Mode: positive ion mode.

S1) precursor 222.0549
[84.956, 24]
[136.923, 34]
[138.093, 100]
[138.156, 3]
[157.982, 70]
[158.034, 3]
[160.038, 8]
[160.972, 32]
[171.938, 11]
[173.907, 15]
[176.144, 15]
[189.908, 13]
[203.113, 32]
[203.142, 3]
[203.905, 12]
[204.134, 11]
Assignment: Ion formula probably C9H13NNaO2S+. This ion alone may not settle the call. Much of the strong signal is not assigned to this ion. Retention time: 638 s.

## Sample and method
Mass spectrometer: 6545 Q-TOF LC/MS
This injection: run type: blank
Project: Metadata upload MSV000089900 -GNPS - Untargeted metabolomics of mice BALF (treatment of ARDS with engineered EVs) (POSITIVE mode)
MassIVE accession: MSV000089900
